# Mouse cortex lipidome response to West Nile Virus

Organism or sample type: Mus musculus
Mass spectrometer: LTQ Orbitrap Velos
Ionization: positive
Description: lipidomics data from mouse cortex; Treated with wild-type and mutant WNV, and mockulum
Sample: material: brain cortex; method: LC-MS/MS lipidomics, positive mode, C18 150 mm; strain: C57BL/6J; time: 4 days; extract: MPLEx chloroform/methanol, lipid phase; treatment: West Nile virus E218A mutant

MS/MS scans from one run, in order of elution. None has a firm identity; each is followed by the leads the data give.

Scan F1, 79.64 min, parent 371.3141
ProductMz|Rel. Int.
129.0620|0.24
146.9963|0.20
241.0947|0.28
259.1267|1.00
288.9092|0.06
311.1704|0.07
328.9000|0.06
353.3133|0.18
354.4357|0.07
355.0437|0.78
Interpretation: Ion formula C22H43O4+; adduct and structure open. A better scan would help confirm this. Some main peaks are unassigned, so the spectrum may be mixed.

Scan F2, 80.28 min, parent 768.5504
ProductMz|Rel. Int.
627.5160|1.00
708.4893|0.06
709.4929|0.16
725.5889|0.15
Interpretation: Ion formula probably C43H79NO8P+. A better scan would help confirm this.

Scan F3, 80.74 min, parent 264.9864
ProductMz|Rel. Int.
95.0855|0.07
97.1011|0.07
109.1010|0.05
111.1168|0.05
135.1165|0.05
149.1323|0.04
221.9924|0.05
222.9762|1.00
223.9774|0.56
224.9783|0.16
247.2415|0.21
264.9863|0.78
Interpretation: Losses from the precursor: C2H2O to 222.9762.

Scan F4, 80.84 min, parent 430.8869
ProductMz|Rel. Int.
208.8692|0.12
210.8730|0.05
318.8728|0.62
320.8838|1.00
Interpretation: Likely inorganic or metal-containing ion. Confidence 0.80.

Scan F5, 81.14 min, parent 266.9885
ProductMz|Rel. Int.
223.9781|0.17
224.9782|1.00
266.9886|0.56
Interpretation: Likely inorganic or metal-containing ion. Confidence 0.80.

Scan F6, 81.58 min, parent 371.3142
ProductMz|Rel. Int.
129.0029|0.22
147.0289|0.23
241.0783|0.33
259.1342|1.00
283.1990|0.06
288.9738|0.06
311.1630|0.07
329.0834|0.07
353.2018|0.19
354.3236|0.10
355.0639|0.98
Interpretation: Ion formula C22H43O4+; adduct and structure open. A better scan would help confirm this. Some main peaks are unassigned, so the spectrum may be mixed.

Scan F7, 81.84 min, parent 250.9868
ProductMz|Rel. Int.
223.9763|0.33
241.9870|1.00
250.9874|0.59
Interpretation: Likely inorganic or metal-containing ion. Confidence 0.80.

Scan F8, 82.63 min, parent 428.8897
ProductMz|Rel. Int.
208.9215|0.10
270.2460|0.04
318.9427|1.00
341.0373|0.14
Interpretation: Ion formula C9H16Cl6O4P+; adduct and structure open. A better scan would help confirm this. Some main peaks are unassigned, so the spectrum may be mixed.

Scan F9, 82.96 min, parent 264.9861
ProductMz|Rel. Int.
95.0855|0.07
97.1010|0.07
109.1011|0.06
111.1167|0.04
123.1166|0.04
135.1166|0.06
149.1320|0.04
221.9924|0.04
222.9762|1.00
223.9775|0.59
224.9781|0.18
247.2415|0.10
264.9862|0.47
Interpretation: Losses from the precursor: C2H2O to 222.9762.

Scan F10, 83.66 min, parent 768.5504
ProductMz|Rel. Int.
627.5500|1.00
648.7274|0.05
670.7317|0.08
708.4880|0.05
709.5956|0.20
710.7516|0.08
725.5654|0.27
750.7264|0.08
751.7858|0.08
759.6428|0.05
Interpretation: Ion formula probably C43H79NO8P+. Confidence 0.58.

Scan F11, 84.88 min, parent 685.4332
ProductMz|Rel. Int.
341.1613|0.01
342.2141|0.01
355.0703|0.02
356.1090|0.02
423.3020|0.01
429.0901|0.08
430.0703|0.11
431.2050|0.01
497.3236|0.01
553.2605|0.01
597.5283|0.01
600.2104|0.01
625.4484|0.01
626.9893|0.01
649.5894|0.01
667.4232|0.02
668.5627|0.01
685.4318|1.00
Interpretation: Ion formula C42H63NaO4P+; adduct and structure open. This ion alone may not settle the call.

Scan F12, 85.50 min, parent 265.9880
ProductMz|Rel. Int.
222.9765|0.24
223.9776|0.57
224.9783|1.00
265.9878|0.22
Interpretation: Likely inorganic or metal-containing ion. Confidence 0.80.

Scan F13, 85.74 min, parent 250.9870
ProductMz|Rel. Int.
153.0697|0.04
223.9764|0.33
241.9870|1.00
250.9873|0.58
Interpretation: Likely inorganic or metal-containing ion. Confidence 0.80.

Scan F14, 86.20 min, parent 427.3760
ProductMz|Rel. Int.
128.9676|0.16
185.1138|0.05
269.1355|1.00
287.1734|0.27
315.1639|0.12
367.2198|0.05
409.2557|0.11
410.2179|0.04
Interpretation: Ion formula C26H51O4+; adduct and structure open. A better scan would help confirm this. Some main peaks are unassigned, so the spectrum may be mixed.

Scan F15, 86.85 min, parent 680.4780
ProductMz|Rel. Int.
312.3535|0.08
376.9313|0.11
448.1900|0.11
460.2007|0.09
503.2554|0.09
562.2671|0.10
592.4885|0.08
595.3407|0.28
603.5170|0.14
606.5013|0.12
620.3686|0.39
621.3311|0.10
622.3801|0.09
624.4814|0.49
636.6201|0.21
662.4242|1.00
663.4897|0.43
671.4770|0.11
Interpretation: Ion formula probably C42H67NO4P+. This ion alone may not settle the call. Some main peaks are unassigned, so the spectrum may be mixed.

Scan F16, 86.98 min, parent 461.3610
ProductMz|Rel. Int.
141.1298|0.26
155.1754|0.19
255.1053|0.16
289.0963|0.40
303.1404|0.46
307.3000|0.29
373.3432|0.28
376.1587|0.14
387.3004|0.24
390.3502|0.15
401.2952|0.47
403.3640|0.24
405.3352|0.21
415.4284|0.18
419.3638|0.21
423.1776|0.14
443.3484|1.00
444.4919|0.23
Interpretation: Ion formula probably C29H49O4+.

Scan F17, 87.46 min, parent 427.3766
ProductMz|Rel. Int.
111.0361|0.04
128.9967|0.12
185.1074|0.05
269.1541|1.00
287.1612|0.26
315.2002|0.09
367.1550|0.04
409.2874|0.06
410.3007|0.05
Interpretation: Ion formula C26H51O4+; adduct and structure open. A better scan would help confirm this. Some main peaks are unassigned, so the spectrum may be mixed.

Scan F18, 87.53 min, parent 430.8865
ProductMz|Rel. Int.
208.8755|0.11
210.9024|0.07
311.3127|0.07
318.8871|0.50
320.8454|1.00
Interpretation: Likely inorganic or metal-containing ion. Confidence 0.80.

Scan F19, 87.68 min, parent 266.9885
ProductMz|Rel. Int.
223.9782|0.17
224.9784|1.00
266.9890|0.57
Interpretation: Likely inorganic or metal-containing ion. Confidence 0.80.

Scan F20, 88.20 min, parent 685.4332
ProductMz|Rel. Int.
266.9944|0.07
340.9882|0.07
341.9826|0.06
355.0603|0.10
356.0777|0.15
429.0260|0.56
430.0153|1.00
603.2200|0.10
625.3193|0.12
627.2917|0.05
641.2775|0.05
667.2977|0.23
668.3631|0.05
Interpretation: Ion formula C42H63NaO4P+; adduct and structure open. This ion alone may not settle the call.

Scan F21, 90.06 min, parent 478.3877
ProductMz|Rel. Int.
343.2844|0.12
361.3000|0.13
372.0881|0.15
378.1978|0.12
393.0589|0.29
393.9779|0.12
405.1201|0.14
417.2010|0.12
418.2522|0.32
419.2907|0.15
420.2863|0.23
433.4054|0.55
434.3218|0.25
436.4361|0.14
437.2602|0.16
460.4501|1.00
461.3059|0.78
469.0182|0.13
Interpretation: Ion formula probably C29H52NO4+. A better scan would help confirm this. Some main peaks are unassigned, so the spectrum may be mixed.
